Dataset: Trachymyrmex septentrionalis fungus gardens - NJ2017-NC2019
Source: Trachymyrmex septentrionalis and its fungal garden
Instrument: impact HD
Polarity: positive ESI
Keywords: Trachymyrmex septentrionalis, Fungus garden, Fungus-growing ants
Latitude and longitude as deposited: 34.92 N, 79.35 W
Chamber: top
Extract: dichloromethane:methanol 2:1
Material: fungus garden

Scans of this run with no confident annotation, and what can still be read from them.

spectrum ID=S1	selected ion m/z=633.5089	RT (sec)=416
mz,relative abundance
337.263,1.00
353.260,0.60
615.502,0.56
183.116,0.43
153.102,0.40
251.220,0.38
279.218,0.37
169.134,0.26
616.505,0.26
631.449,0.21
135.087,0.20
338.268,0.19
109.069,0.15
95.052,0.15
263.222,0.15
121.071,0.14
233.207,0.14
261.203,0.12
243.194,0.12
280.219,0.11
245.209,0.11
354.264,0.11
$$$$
By mass alone: 153.102 C8H13N2O+.

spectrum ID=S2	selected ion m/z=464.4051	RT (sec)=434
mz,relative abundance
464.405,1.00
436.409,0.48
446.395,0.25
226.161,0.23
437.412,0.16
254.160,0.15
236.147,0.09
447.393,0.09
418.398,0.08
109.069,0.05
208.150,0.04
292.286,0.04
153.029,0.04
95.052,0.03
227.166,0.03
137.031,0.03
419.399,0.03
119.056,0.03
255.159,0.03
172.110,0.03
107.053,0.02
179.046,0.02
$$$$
Neutral losses: H2O to 446.395, CO to 436.409, CH2O2 to 418.398. By mass alone: 153.029 C6H5N2O3+.

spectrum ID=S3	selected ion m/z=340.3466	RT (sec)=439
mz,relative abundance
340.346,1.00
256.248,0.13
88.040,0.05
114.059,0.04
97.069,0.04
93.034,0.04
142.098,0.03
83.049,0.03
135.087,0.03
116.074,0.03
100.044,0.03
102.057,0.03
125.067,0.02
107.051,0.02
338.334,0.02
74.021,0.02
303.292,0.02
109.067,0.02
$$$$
By mass alone: 93.034 C6H5O+, 83.049 C5H7O+.

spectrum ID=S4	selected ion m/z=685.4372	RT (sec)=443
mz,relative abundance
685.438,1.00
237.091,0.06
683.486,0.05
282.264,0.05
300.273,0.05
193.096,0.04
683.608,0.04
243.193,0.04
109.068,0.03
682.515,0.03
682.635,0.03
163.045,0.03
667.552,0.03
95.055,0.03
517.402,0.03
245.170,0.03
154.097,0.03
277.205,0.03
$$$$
The ion is C42H63NaO4P+. Another ion of the same compound would help confirm this.

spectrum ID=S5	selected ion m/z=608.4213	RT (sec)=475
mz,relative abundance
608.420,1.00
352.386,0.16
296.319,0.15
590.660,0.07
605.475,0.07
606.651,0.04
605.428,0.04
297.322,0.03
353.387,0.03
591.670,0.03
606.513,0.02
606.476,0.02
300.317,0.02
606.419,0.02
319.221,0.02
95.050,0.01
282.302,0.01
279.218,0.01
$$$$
Tentative composition C36H60NNaO3P+. Another ion of the same compound would help confirm this.

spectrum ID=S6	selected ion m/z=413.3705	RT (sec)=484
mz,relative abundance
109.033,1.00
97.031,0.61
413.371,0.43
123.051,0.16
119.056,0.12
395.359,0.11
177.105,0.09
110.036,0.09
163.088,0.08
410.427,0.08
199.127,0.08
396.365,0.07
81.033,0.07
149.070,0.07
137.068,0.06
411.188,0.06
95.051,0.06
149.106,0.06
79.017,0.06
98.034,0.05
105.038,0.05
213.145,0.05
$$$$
Neutral losses: H2O to 395.359. By mass alone: 81.033 C5H5O+.

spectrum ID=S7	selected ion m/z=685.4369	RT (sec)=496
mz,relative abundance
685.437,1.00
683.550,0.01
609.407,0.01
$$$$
The ion is C42H63NaO4P+. Another ion of the same compound would help confirm this.

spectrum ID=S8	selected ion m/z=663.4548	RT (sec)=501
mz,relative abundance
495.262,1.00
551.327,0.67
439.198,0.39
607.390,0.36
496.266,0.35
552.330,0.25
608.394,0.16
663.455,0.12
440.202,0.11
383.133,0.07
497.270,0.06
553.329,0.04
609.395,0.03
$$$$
The ion is C42H64O4P+. A better scan would help confirm this.
